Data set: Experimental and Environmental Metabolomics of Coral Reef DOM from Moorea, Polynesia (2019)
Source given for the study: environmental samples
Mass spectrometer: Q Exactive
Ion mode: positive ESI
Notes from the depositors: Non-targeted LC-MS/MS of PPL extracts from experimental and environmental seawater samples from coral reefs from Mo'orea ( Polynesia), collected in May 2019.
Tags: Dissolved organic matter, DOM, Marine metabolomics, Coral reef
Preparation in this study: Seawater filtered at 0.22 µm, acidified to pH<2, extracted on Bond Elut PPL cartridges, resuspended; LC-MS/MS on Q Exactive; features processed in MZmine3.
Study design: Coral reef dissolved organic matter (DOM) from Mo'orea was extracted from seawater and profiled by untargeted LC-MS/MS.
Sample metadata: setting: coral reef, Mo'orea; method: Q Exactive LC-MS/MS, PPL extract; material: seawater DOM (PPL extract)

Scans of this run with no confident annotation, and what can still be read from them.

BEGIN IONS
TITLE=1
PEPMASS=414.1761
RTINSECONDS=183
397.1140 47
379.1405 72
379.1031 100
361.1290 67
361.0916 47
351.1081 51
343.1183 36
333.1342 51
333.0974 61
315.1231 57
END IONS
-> C19H28NO9+; most likely C19H24O9 as [M+NH4]+. No structure assigned.
Assigned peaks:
- m/z 315.1231 C18H19O5+ (loss of CH9NO4)
- m/z 333.0974 C17H17O7+ (loss of C2H11NO2)
- m/z 333.1342 C18H21O6+ (loss of CH7NO3)
- m/z 343.1183 C19H19O6+ (loss of H9NO3)
- m/z 351.1081 C17H19O8+ (loss of C2H9NO)
- m/z 361.1290 C19H21O7+ (loss of 2 H2O + NH3)

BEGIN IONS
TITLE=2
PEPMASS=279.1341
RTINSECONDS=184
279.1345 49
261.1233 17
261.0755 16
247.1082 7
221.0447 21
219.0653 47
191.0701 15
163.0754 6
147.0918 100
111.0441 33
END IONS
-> [M+H]+ of C14H18N2O4; best candidate, uncertain: alpha-ribazole, Cc1cc2ncn(C3OC(CO)C(O)C3O)c2cc1C.
Assigned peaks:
- m/z 111.0441 C6H7O2+ (loss of C8H12N2O2)
- m/z 147.0918 C9H11N2+ (loss of C5H8O4)
- m/z 163.0754 C10H11O2+ (loss of C4H8N2O2)
- m/z 191.0701 C11H11O3+ (loss of C3H8N2O)
- m/z 219.0653 C12H11O4+ (loss of C2H8N2)
- m/z 247.1082 C13H15N2O3+ (loss of CH4O)
- m/z 261.1233 C14H17N2O3+ (loss of H2O)
- m/z 279.1345 C14H19N2O4+ precursor
Possible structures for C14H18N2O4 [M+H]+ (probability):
- 0.66 alpha-ribazole, Cc1cc2ncn(C3OC(CO)C(O)C3O)c2cc1C
- 0.34 something else

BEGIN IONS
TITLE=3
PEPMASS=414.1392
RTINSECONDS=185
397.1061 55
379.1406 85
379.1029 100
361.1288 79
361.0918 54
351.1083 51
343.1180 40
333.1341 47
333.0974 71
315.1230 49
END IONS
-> C18H24NO10+; most likely C18H20O10 as [M+NH4]+. No structure assigned.
Assigned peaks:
- m/z 333.0974 C17H17O7+ (loss of CH7NO3)
- m/z 351.1083 C17H19O8+ (loss of CH5NO2)
- m/z 361.0918 C18H17O8+ (loss of 2 H2O + NH3)
- m/z 379.1029 C18H19O9+ (loss of H2O + NH3)

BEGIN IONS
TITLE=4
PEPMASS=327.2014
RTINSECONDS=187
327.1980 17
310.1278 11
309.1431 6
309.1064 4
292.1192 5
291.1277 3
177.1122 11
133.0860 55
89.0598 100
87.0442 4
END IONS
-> [M+H]+ of C14H30O8; a weak lead is heptaethylene glycol, OCCOCCOCCOCCOCCOCCOCCO or something close to it.
Assigned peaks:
- m/z 89.0598 C4H9O2+
- m/z 133.0860 C6H13O3+ (loss of C8H18O5)
- m/z 177.1122 C8H17O4+ (loss of C6H14O4)
- m/z 327.1980 C14H31O8+ precursor
Possible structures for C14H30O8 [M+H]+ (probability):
- 0.14 heptaethylene glycol, OCCOCCOCCOCCOCCOCCOCCO
- 0.86 something else

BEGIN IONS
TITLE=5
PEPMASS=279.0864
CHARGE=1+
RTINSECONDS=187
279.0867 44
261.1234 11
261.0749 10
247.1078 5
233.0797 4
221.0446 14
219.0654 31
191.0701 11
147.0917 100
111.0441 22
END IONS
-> Tentative composition C14H15O6+.

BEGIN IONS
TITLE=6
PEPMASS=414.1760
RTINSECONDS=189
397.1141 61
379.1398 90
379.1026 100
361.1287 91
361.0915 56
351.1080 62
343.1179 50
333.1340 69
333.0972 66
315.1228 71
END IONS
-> C19H28NO9+; most likely C19H24O9 as [M+NH4]+. No structure assigned.
Assigned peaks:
- m/z 315.1228 C18H19O5+ (loss of CH9NO4)
- m/z 333.0972 C17H17O7+ (loss of C2H11NO2)
- m/z 333.1340 C18H21O6+ (loss of CH7NO3)
- m/z 343.1179 C19H19O6+ (loss of H9NO3)
- m/z 351.1080 C17H19O8+ (loss of C2H9NO)
- m/z 361.1287 C19H21O7+ (loss of 2 H2O + NH3)
- m/z 379.1398 C19H23O8+ (loss of H2O + NH3)

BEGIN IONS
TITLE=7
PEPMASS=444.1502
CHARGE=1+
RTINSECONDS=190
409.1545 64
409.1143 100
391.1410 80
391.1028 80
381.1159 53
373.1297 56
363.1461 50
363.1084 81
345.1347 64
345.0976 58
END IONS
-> C19H26NO11+; most likely C19H22O11 as [M+NH4]+. No structure assigned.

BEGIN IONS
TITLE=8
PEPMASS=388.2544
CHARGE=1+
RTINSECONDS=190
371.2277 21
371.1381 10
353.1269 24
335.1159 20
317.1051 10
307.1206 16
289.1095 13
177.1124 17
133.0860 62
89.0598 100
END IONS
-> [M+NH4]+ of C16H34O9; best candidate, uncertain: Octaethylene glycol, OCCOCCOCCOCCOCCOCCOCCOCCO. Class: Organooxygen compounds.
Assigned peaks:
- m/z 89.0598 C4H9O2+
- m/z 133.0860 C6H13O3+
- m/z 177.1124 C8H17O4+
- m/z 371.2277 C16H35O9+ (loss of NH3)
Possible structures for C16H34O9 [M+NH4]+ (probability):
- 0.60 Octaethylene glycol, OCCOCCOCCOCCOCCOCCOCCOCCO
- 0.40 something else

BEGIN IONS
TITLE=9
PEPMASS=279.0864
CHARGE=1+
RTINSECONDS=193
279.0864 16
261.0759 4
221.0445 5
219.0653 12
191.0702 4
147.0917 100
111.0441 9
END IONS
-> Composition C14H15O6+; not identified further. This scan alone may not settle the call. Some main peaks are unassigned, so the spectrum may be mixed.

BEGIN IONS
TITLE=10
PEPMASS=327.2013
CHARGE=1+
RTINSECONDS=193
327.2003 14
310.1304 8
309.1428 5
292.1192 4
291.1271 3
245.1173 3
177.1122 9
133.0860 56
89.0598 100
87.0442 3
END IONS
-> [M+H]+ of C14H30O8; probably heptaethylene glycol, OCCOCCOCCOCCOCCOCCOCCO or a near isomer.
Assigned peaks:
- m/z 89.0598 C4H9O2+
- m/z 133.0860 C6H13O3+ (loss of C8H18O5)
- m/z 177.1122 C8H17O4+ (loss of C6H14O4)
- m/z 327.2003 C14H31O8+ precursor
Possible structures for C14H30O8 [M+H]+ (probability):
- 0.14 heptaethylene glycol, OCCOCCOCCOCCOCCOCCOCCO
- 0.86 something else

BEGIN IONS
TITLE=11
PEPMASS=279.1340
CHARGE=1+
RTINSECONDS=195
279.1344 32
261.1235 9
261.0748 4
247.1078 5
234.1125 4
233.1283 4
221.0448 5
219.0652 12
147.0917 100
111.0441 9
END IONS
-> [M+H]+ of C14H18N2O4; best candidate, uncertain: alpha-ribazole, Cc1cc2ncn(C3OC(CO)C(O)C3O)c2cc1C.
Assigned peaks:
- m/z 111.0441 C6H7O2+ (loss of C8H12N2O2)
- m/z 147.0917 C9H11N2+ (loss of C5H8O4)
- m/z 219.0652 C12H11O4+ (loss of C2H8N2)
- m/z 233.1283 C13H17N2O2+ (loss of CH2O2)
- m/z 234.1125 C13H16NO3+ (loss of CH3NO)
- m/z 247.1078 C13H15N2O3+ (loss of CH4O)
- m/z 261.1235 C14H17N2O3+ (loss of H2O)
- m/z 279.1344 C14H19N2O4+ precursor
Possible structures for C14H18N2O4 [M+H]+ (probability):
- 0.67 alpha-ribazole, Cc1cc2ncn(C3OC(CO)C(O)C3O)c2cc1C
- 0.33 something else

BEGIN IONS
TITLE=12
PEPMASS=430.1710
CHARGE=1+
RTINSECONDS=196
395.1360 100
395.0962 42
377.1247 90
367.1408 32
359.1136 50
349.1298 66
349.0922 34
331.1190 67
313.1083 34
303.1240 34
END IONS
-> C19H28NO10+; most likely C19H24O10 as [M+NH4]+. No structure assigned.

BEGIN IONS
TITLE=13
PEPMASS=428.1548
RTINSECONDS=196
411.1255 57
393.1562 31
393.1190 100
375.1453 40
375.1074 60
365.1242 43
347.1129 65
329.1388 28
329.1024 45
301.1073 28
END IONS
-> C19H26NO10+; most likely C19H22O10 as [M+NH4]+. No structure assigned.
Assigned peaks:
- m/z 301.1073 C17H17O5+ (loss of C2H9NO5)
- m/z 329.1024 C18H17O6+ (loss of CH9NO4)
- m/z 347.1129 C18H19O7+ (loss of CH7NO3)
- m/z 365.1242 C18H21O8+ (loss of CH5NO2)
- m/z 375.1074 C19H19O8+ (loss of 2 H2O + NH3)
- m/z 393.1190 C19H21O9+ (loss of H2O + NH3)

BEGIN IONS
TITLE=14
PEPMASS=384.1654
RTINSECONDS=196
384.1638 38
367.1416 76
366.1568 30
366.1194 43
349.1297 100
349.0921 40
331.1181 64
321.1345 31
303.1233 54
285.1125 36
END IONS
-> C18H26NO8+; most likely C18H22O8 as [M+NH4]+. No structure assigned.

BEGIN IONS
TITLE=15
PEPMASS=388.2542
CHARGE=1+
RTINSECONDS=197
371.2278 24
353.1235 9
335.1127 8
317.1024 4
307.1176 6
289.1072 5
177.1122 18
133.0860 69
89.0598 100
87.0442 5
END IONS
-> [M+NH4]+ of C16H34O9; best candidate, uncertain: Octaethylene glycol, OCCOCCOCCOCCOCCOCCOCCOCCO. Class: Organooxygen compounds.
Assigned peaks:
- m/z 87.0442 C4H7O2+
- m/z 89.0598 C4H9O2+
- m/z 133.0860 C6H13O3+
- m/z 177.1122 C8H17O4+
- m/z 371.2278 C16H35O9+ (loss of NH3)
Possible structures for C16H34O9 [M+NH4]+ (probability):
- 0.61 Octaethylene glycol, OCCOCCOCCOCCOCCOCCOCCOCCO
- 0.39 something else
